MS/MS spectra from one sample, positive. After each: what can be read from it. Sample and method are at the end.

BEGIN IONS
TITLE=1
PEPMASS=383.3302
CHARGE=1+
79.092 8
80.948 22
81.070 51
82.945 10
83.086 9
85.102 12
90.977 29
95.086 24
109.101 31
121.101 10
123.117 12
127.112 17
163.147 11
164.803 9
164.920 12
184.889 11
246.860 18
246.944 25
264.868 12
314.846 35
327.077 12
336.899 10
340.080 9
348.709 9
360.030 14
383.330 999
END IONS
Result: Ion formula probably C27H43O+. This spectrum alone may not be enough to confirm it. RT = 304 s CE 25.

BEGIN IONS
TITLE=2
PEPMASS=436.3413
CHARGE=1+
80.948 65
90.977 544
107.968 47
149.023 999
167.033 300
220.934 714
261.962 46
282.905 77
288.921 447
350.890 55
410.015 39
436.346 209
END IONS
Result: Composition C26H46NO4+; not identified further. This ion alone may not settle the call. Much of the strong signal is not assigned to this ion. RT = 305 s CE 25.

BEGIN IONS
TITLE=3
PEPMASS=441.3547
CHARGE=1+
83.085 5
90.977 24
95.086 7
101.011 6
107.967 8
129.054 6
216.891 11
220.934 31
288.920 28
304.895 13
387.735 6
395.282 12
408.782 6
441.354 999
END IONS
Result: Low-mass fragments fit 95.086 C7H11+, 83.085 C6H11+. RT = 305 s CE 25.

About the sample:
Sample origin: Homo sapiens
Instrument: ABI Sciex 6600 TripleTOF
Study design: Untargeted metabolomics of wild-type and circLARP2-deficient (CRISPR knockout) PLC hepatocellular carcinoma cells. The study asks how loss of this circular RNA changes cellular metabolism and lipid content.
Genotype: circLARP2 knockout
Material: Cultured cells
Strain: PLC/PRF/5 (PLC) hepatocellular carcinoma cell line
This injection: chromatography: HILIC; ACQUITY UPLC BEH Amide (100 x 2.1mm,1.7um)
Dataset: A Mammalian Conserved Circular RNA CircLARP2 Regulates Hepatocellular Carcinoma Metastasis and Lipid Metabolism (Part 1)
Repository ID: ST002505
